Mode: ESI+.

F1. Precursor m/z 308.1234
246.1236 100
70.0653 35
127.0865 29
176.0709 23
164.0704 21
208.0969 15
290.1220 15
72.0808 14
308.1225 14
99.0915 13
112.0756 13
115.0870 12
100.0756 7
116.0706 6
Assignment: Small ions: 127.0865 C6H11N2O+, 116.0706 C5H10NO2+, 115.0870 C5H11N2O+, 112.0756 C6H10NO+, 100.0756 C5H10NO+, 99.0915 C5H11N2+, 72.0808 C4H10N+, 70.0653 C4H8N+. Commonly read as 70.0653 (proline immonium), though other structures fit. Ranked ion formulas (unconfirmed): C14H18N3O5+ (89% of fragment height). It comes off at 122 s.

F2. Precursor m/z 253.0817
253.0816 100 C11H13N2O5+ (precursor)
69.0336 30 C4H5O+
123.0553 17 C6H7N2O+
136.0618 13
235.0350 12
81.0699 11 C6H9+
104.1068 10
161.0296 7
235.0717 6 C11H11N2O4+ loss of H2O
120.0808 4 C8H10N+
152.0707 2 C8H10NO2+
87.0441 2 C4H7O2+
101.0597 2 C5H9O2+
95.0853 2 C7H11+
Assignment: Tentative composition C11H13N2O5+. It comes off at 123 s.

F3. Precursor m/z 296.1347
218.0925 100 C11H12N3O2+ loss of CH6N2O2
236.1029 92 C11H14N3O3+ loss of CH4N2O
280.0930 62
114.1025 59 C5H12N3+
296.1365 43 C12H18N5O4+ (precursor)
219.0764 28 C11H11N2O3+ loss of CH7N3O
262.0818 19
70.0653 15 C4H8N+
279.1079 13 C12H15N4O4+ loss of NH3
130.0651 12 C9H8N+
234.1237 11
249.1235 10
97.0763 9 C5H9N2+
237.0869 5 C11H13N2O4+ loss of CH5N3
Assignment: Tentative composition C12H18N5O4+. It comes off at 123 s.

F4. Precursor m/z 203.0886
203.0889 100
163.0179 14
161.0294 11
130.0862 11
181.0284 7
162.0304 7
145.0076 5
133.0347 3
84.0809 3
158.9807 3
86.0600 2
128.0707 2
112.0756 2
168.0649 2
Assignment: Small ions: 130.0862 C6H12NO2+, 128.0707 C6H10NO2+, 112.0756 C6H10NO+, 86.0600 C4H8NO+, 84.0809 C5H10N+. Commonly read as 84.0809 (lysine or pipecolate immonium), though other structures fit. It comes off at 125 s.

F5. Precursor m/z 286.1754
286.1758 100 C13H24N3O4+ (precursor)
242.1498 36 C11H20N3O3+ loss of C2H4O
244.9507 12
201.1230 9 C9H17N2O3+ loss of C4H7NO
164.9846 8
153.0410 5 C7H7NO3+•
214.9396 4
268.0811 3
70.0652 3 C4H8N+
222.0756 2
142.0862 2 C7H12NO2+
141.1022 1 C7H13N2O+
240.0869 1
84.0807 1
Assignment: Tentatively Pro-Val-Ala, CC(NC(=O)C(NC(=O)C1CCCN1)C(C)C)C(=O)O or a related isomer (C13H23N3O4, [M+H]+). Class: Carboxylic acids and derivatives. A better scan would help confirm this. It comes off at 125 s.
Ranked candidates for C13H23N3O4 [M+H]+: 0.60 Pro-Val-Ala, CC(NC(=O)C(NC(=O)C1CCCN1)C(C)C)C(=O)O; 0.40 other

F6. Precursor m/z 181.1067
163.0181 100
89.0597 95 C4H9O2+ loss of C3H8O3
71.0492 75 C4H7O+
57.0338 52 C3H5O+
59.0494 50 C3H7O+
139.9239 50
145.0076 32
75.0441 32 C3H7O2+
157.9346 26
111.9683 22
158.0480 16
87.0441 12 C4H7O2+ loss of C3H10O3
116.9721 11
56.9651 11
Assignment: Tentative composition C7H17O5+. A better scan would help confirm this. It comes off at 126 s.

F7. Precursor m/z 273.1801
113.0597 100 C6H9O2+
70.0652 68 C4H8N+
227.1756 63 C12H23N2O2+ loss of CH2O2
273.1806 56 C13H25N2O4+ (precursor)
161.1286 42 C7H17N2O2+
144.1018 39 C7H14NO2+
143.1177 27 C7H15N2O+
182.1174 18 C10H16NO2+ loss of C3H9NO2
128.0706 17 C6H10NO2+
200.0227 12
142.0497 12 C6H8NO3+
255.0509 11
227.1391 11 C11H19N2O3+ loss of C2H6O
85.0650 7 C5H9O+
Assignment: Ion C13H25N2O4+, likely [M+H]+ of C13H24N2O4; structure open. It comes off at 126 s.
Ranked candidates for C13H24N2O4 [M+H]+: 0.19 CC(=CC(=O)NCCCC(C(=O)O)N(C)C)CCO (in silico); 0.81 other

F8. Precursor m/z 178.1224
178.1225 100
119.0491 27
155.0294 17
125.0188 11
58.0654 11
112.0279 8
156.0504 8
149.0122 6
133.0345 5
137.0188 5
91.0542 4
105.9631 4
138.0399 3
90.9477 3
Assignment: Tentative composition C11H16NO+. It comes off at 127 s.

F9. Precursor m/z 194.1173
194.1175 100 C11H16NO2+ (precursor)
135.0440 29 C8H7O2+ loss of C3H9N
58.0654 10 C3H8N+
164.9844 6
109.9586 5
131.0015 5
166.0862 5 C9H12NO2+ loss of C2H4
107.9598 4
149.0121 4
111.9682 3
108.9611 3
153.9484 2
165.9873 1
129.9789 1
Assignment: Tentative composition C11H16NO2+. It comes off at 128 s.
Ranked candidates for C11H16NO2 [M]+: 0.30 (4-carboxyphenyl)methyl-trimethylazanium, C[N+](C)(C)Cc1ccc(C(=O)O)cc1; 0.20 (3-carboxyphenyl)methyl-trimethylazanium, C[N+](C)(C)Cc1cccc(C(=O)O)c1; 0.50 other

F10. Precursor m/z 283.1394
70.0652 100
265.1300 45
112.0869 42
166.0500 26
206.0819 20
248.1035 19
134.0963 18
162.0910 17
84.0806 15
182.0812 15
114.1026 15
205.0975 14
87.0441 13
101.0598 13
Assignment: Losses from the precursor: H2O to 265.1300, H2O + NH3 to 248.1035. Ranked ion formulas (unconfirmed): C12H19N4O4+ (93% of fragment height). The first would be C12H18N4O4 as [M+H]+. Under C12H19N4O4+: fragments: 265.1300 C12H17N4O3+, 248.1035 C12H14N3O3+, 206.0819 C11H12NO3+, 205.0975 C11H13N2O2+, 182.0812 C9H12NO3+, 166.0500 C8H8NO3+, 162.0910 C10H12NO+, 134.0963 C9H12N+, 114.1026 C5H12N3+, 112.0869 C5H10N3+, 101.0598 C5H9O2+, 87.0441 C4H7O2+, 84.0806 C5H10N+, 70.0652 C4H8N+. It comes off at 129 s.

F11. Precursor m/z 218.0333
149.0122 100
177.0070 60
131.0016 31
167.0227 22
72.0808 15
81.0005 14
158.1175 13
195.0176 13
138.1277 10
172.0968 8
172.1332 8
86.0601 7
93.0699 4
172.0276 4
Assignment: Likely metal adduct ion. It comes off at 129 s.

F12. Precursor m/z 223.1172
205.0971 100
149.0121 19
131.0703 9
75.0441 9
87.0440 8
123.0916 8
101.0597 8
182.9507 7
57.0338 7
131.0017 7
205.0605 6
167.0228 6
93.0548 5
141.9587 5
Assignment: Tentative composition C9H19O6+. This spectrum alone may not be enough to confirm it. Much of the strong signal is not assigned to this ion. It comes off at 130 s.

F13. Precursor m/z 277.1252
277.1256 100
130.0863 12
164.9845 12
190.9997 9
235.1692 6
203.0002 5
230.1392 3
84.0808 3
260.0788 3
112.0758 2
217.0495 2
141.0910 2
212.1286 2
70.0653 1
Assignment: Small ions: 141.0910 C8H13O2+, 130.0863 C6H12NO2+, 112.0758 C6H10NO+, 84.0808 C5H10N+, 70.0653 C4H8N+. Commonly read as 84.0808 (lysine or pipecolate immonium), though other structures fit. It comes off at 130 s.

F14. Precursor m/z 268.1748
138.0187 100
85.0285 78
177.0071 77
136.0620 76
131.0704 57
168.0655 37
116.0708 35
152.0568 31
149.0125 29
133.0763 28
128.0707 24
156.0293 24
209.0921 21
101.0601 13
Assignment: Tentative composition C11H26NO6+. This spectrum alone may not be enough to confirm it. It comes off at 133 s.

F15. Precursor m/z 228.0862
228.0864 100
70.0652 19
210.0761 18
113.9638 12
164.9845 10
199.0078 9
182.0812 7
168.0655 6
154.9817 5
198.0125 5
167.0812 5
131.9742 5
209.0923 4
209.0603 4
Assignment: Composition C10H14NO5+; not identified further. A better scan would help confirm this. It comes off at 134 s.

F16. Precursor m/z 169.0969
169.0971 100 C8H13N2O2+ (precursor)
151.0866 44 C8H11N2O+ loss of H2O
133.0760 18 C8H9N2+ loss of 2 H2O
123.0440 7 C7H7O2+ loss of CH6N2
146.9739 6
128.9507 4
139.0865 3 C7H11N2O+ loss of CH2O
95.0490 2 C6H7O+ loss of C2H6N2O
146.9612 2
121.0761 2 C7H9N2+ loss of CH4O2
164.9844 2
88.9684 2
107.9598 1
128.0193 1
Assignment: Ion C8H13N2O2+, likely [M+H]+ of C8H12N2O2; structure open. It comes off at 134 s.
Ranked candidates for C8H12N2O2 [M+H]+: 0.23 2-[5-(2-hydroxyethyl)pyrazin-2-yl]ethanol, OCCc1cnc(CCO)cn1; 0.19 2-[3-(2-hydroxyethyl)pyrazin-2-yl]ethanol, OCCc1nccnc1CCO; 0.58 other

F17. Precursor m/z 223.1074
205.0971 100 C11H13N2O2+ loss of H2O
223.1076 73 C11H15N2O3+ (precursor)
133.0760 12 C8H9N2+ loss of C3H6O3
149.0122 11
145.0759 8 C9H9N2+ loss of C2H6O3
187.0870 5 C11H11N2O+ loss of 2 H2O
90.0549 5 C3H8NO2+
87.0441 4 C4H7O2+
178.0862 4
131.0015 3
106.0652 3
167.0228 3
182.9505 3
131.0705 3
Assignment: Tentative composition C11H15N2O3+. A better scan would help confirm this. It comes off at 135 s.

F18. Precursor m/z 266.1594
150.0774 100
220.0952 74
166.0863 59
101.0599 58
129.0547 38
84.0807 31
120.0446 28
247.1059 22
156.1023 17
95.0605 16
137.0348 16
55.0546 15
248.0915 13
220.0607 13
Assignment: Small ions: 150.0774 C6H8N5+, 101.0599 C5H9O2+, 95.0605 C5H7N2+, 84.0807 C5H10N+, 55.0546 C4H7+. Commonly read as 84.0807 (lysine or pipecolate immonium), though other structures fit. It comes off at 135 s.

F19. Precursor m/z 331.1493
254.1022 100 C12H16NO5+ loss of C2H7NO2
236.0917 96 C12H14NO4+ loss of C2H9NO3
253.1181 46 C12H17N2O4+ loss of C2H6O3
271.1283 29 C12H19N2O5+ loss of C2H4O2
170.0812 28 C8H12NO3+
313.1393 24 C14H21N2O6+ loss of H2O
295.1287 23 C14H19N2O5+ loss of 2 H2O
241.1183 23 C11H17N2O4+ loss of C3H6O3
296.1120 20 C14H18NO6+ loss of H2O + NH3
278.1031 18 C14H16NO5+ loss of 2 H2O + NH3
314.1231 17 C14H20NO7+ loss of NH3
331.1494 16 C14H23N2O7+ (precursor)
101.0597 16 C5H9O2+
140.0704 13 C7H10NO2+
Assignment: Ion C14H23N2O7+, likely [M+H]+ of C14H22N2O7; structure open. It comes off at 135 s.

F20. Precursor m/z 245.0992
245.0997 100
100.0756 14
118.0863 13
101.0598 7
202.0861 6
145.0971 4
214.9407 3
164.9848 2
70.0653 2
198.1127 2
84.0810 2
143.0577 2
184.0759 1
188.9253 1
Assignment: Small ions: 101.0598 C5H9O2+, 100.0756 C5H10NO+, 84.0810 C5H10N+, 70.0653 C4H8N+. Commonly read as 70.0653 (proline immonium), though other structures fit. It comes off at 136 s.

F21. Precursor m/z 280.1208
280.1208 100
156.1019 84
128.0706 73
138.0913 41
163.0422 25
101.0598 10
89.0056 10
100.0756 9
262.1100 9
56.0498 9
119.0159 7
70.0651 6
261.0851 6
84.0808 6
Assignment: Ranked ion formulas (unconfirmed): C11H22NO5S+ (93% of fragment height). The first would be C11H21NO5S as [M+H]+. Under C11H22NO5S+: assigned ions: 262.1100 C11H20NO4S+, 163.0422 C6H11O3S+, 156.1019 C8H14NO2+, 138.0913 C8H12NO+, 128.0706 C6H10NO2+, 119.0159 C4H7O2S+, 101.0598 C5H9O2+, 100.0756 C5H10NO+, 89.0056 C3H5OS+, 84.0808 C5H10N+, 70.0651 C4H8N+, 56.0498 C3H6N+. It comes off at 136 s.

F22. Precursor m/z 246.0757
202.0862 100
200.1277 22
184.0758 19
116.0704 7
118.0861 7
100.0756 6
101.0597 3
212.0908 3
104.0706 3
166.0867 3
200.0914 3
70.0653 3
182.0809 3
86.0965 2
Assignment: Losses from the precursor: CO2 to 202.0862. Ranked ion formulas (unconfirmed): C13H12NO4+ (75% of fragment height). The first would be C13H11NO4 as [M+H]+. Under C13H12NO4+: peaks explained: 202.0862 C12H12NO2+, 184.0758 C12H10NO+. It comes off at 137 s.

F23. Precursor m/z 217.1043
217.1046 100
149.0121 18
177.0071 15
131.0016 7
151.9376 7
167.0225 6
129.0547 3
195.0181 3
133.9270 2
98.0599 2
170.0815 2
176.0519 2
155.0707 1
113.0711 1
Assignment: Small ions: 170.0815 C8H12NO3+, 113.0711 C5H9N2O+, 98.0599 C5H8NO+. It comes off at 137 s.

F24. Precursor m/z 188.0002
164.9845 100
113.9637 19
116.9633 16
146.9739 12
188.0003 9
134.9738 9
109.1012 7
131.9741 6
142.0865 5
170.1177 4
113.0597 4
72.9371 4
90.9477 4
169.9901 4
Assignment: Likely inorganic or metal-containing ion. It comes off at 137 s.

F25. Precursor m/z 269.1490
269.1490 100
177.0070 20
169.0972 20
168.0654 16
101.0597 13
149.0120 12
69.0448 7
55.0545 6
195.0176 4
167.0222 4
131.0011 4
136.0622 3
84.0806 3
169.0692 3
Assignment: Small ions: 169.0972 C8H13N2O2+, 168.0654 C8H10NO3+, 101.0597 C5H9O2+, 84.0806 C5H10N+, 69.0448 C3H5N2+, 55.0545 C4H7+. It comes off at 138 s.

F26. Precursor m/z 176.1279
86.0964 100 C5H12N+ loss of C3H6O3
176.1282 30 C8H18NO3+ (precursor)
125.0026 13
130.1227 11 C7H16NO+ loss of CH2O2
149.0122 10
135.0232 7
106.9919 7
158.0028 7
123.0232 5
131.0017 4
95.0856 3
153.0335 3
113.0963 3
97.0075 2
Assignment: Ion C8H18NO3+, likely [M+H]+ of C8H17NO3; structure open. It comes off at 138 s.
Ranked candidates for C8H17NO3 [M+H]+: 0.40 2-hydroxyethyl 2-amino-4-methylpentanoate, CC(C)CC(N)C(=O)OCCO; 0.06 CCC(C)C(N)C(=O)OCCO (in silico); 0.54 other

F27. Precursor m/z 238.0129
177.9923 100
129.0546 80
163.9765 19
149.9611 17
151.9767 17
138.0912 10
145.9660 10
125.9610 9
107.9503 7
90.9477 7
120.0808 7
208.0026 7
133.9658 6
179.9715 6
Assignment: Likely inorganic or metal-containing ion. It comes off at 138 s.

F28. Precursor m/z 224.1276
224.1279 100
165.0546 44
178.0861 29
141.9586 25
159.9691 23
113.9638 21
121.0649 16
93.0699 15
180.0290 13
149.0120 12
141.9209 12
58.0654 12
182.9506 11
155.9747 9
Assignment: Composition C12H18NO3+; not identified further. A better scan would help confirm this. It comes off at 138 s.

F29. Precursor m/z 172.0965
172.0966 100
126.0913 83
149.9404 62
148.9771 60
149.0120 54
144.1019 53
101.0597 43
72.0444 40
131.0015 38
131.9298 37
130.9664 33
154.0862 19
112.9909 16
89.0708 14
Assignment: Composition C8H14NO3+; not identified further. A better scan would help confirm this. Much of the strong signal is not assigned to this ion. It comes off at 141 s.

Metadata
Organism: Equus quagga boehmi
Mass spectrometer: Q Exactive
Study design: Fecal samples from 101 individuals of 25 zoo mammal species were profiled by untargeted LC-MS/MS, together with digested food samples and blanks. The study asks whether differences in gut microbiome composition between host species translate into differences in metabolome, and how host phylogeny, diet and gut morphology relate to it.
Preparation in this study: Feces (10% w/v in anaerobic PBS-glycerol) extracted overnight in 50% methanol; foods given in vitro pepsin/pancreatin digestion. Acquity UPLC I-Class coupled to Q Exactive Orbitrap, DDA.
Extract: 50% methanol
Material: feces
Method: LC-MS/MS, Q Exactive, DDA
Data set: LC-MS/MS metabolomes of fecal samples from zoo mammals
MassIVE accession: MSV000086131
